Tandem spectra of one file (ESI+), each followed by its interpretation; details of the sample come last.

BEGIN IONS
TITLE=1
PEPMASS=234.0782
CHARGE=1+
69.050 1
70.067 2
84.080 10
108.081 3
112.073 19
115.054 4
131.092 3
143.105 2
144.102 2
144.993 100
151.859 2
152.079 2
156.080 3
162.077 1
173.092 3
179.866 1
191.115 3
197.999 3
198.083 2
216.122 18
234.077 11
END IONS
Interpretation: C7H17NNaO4S+; most likely C7H17NO4S as [M+Na]+. No structure assigned. Class: Organic sulfonic acids and derivatives. This scan alone may not settle the call. Estimated probability 0.92. RT 17.5 min.
Annotated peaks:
- m/z 234.077 precursor
- m/z 144.993 C3H6NaO3S+ loss of C4H11NO
- m/z 112.073 C4H11NNaO+
- m/z 84.080 C5H10N+
Chance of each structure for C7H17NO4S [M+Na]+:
- C[N+](C)(CCO)CCCS(=O)(=O)[O-] (0.48)
- none of these (0.52)

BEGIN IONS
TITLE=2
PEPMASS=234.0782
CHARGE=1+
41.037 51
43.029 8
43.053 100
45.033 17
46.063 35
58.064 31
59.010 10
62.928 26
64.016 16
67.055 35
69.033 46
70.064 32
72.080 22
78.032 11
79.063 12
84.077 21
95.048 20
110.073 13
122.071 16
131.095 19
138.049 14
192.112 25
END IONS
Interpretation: The ion is C7H17NNaO4S+. Another ion of the same compound would help confirm this. RT 18.0 min.

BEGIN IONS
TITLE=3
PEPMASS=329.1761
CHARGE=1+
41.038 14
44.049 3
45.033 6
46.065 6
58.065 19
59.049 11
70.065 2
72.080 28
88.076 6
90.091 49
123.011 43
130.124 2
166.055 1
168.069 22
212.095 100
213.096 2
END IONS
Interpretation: Low-mass fragments fit 90.091 C4H12NO+, 88.076 C4H10NO+, 72.080 C4H10N+, 59.049 C3H7O+, 58.065 C3H8N+, 46.065 C2H8N+, 45.033 C2H5O+, 41.038 C3H5+. RT 17.5 min.

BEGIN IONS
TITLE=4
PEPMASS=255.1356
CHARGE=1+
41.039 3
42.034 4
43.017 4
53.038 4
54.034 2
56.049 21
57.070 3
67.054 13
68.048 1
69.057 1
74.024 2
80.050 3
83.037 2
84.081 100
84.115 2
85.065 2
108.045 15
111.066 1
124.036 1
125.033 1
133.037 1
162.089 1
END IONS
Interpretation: C12H19N2O4+; most likely C12H18N2O4 as [M+H]+. No structure assigned. Class: Carboxylic acids and derivatives. This scan alone may not settle the call. Estimated probability 0.82. RT 17.5 min.
Annotated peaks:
- m/z 108.045 C6H6NO+
- m/z 84.081 C5H10N+
- m/z 67.054 C5H7+
- m/z 56.049 C3H6N+
- m/z 43.017 C2H3O+
- m/z 42.034 C2H4N+
Chance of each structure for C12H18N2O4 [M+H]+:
- Pyridosine, Cc1cc(=O)c(O)cn1CCCCC(N)C(=O)O (0.16)
- Cc1c(O)c(=O)ccn1CCCCC(N)C(=O)O (0.10)
- NC(CCCC[n+]1cc([O-])cc(CO)c1)C(=O)O (0.04)
- pyrraline, NC(CCCCn1c(C=O)ccc1CO)C(=O)O (0.04)
- none of these (0.66)

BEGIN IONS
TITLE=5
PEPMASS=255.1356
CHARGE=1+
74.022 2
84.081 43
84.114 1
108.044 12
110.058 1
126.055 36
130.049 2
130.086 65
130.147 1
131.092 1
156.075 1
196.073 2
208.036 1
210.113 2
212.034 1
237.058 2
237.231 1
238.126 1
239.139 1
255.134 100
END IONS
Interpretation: C12H19N2O4+; most likely C12H18N2O4 as [M+H]+. No structure assigned. Class: Carboxylic acids and derivatives. Estimated probability 0.72. RT 17.5 min.
Annotated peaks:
- m/z 255.134 precursor
- m/z 130.086 C6H12NO2+
- m/z 126.055 C6H8NO2+
- m/z 108.044 C6H6NO+
- m/z 84.081 C5H10N+
Chance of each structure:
- NC(CCCC[n+]1cc(O)cc(CO)c1)C(=O)O as [M]+ (0.12)
- Pyridosine, Cc1cc(=O)c(O)cn1CCCCC(N)C(=O)O as [M+H]+ (0.10)
- Cc1c(O)c(=O)ccn1CCCCC(N)C(=O)O as [M+H]+ (0.04)
- none of these (0.74)

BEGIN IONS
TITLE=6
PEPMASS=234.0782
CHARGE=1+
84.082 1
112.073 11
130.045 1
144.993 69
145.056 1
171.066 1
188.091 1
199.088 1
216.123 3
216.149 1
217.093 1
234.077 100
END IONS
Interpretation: C7H17NNaO4S+; most likely C7H17NO4S as [M+Na]+. No structure assigned. Class: Organic sulfonic acids and derivatives. Estimated probability 0.86. RT 17.5 min.
Annotated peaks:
- m/z 234.077 precursor
- m/z 144.993 C3H6NaO3S+ loss of C4H11NO
- m/z 112.073 C4H11NNaO+
Chance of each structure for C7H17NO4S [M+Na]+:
- C[N+](C)(CCO)CCCS(=O)(=O)[O-] (0.50)
- none of these (0.50)

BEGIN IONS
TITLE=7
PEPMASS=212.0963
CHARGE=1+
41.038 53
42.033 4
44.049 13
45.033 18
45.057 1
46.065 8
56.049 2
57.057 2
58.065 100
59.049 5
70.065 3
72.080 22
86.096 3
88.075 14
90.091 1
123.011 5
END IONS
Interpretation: [M]+ of C7H18NO4S, probably C[N+](C)(CCO)CCCS(=O)(=O)[O-]. Class: Organic sulfonic acids and derivatives. Estimated probability 0.81. RT 17.6 min.
Annotated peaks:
- m/z 123.011 C3H7O3S+ loss of C4H11NO
- m/z 88.075 C4H10NO+
- m/z 72.080 C4H10N+
- m/z 59.049 C3H7O+
- m/z 58.065 C3H8N+ dimethyliminium
- m/z 46.065 C2H8N+
- m/z 45.033 C2H5O+
- m/z 44.049 C2H6N+
- m/z 42.033 C2H4N+
- m/z 41.038 C3H5+
Chance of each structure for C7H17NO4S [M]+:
- C[N+](C)(CCO)CCCS(=O)(=O)[O-] (0.81)
- none of these (0.19)

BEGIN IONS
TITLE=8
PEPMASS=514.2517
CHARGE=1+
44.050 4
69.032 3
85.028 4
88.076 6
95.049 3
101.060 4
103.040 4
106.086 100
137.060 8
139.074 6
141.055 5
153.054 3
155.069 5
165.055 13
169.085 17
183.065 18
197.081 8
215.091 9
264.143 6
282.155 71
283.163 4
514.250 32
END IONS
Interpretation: Low-mass fragments fit 106.086 C4H12NO2+, 88.076 C4H10NO+. RT 17.6 min.

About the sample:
Organism or sample type: Mus musculus
Mass spectrometer: Agilent 6545 series quadrupole
Run details: mouse group: C; strain: C57BL/6; treatment: naive, no treatment; time: day 0; material: feces
Project: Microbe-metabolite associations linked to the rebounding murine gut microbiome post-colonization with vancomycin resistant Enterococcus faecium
